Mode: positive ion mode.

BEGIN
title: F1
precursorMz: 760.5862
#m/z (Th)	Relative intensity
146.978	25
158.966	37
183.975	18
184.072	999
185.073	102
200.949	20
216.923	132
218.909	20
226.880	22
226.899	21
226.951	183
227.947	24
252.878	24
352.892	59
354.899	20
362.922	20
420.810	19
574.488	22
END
Probably PC 34:1, C42H82NO8P, as [M+H]+. This scan alone may not settle the call. (p = 0.82). Eluted at 8.9 min.
Annotated peaks: 184.072: C5H15NO4P+

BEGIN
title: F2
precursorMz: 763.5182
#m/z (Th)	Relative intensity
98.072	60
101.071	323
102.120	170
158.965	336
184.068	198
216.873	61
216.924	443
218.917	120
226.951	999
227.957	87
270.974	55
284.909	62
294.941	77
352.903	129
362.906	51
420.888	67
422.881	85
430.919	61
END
Best ion formula, uncertain: C44H76O8P+. This ion alone may not settle the call. Much of the strong signal is not assigned to this ion. Eluted at 9.9 min.

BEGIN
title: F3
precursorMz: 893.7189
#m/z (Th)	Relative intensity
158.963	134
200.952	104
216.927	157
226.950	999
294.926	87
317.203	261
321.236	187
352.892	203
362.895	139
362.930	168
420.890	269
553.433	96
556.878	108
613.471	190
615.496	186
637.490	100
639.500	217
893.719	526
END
Best ion formula, uncertain: C55H98NaO7+. This spectrum alone may not be enough to confirm it. Much of the strong signal is not assigned to this ion. Eluted at 10.2 min.

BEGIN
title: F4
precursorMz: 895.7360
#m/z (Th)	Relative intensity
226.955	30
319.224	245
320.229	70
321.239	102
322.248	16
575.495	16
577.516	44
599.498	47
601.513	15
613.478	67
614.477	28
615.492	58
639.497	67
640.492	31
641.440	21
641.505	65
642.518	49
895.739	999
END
Best ion formula, uncertain: C55H100NaO7+. Eluted at 10.9 min.
Annotated peaks: 321.239: C18H34NaO3+ | 575.495: C35H68NaO4+ | 639.497: C39H68NaO5+ | 641.440: C37H62NaO7+ | 641.505: C39H70NaO5+ | 895.739: C55H100NaO7+ precursor

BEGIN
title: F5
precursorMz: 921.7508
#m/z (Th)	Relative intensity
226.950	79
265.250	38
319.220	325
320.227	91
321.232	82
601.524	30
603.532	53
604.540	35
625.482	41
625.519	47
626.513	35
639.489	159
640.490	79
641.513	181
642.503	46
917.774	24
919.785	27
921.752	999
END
Best ion formula, uncertain: C57H102NaO7+. This spectrum alone may not be enough to confirm it. Eluted at 11.1 min.

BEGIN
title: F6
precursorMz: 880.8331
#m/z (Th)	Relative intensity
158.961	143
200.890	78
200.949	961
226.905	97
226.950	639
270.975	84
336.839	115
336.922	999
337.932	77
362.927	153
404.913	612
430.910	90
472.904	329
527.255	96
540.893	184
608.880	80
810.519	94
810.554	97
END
Reads as salt cluster ion (C10H15O26PNa13+). (p = 0.81). Eluted at 12.2 min.

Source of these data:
MS platform: maXis
Run details: method: positive mode LC-MS/MS, maXis; run type: blank
Dataset: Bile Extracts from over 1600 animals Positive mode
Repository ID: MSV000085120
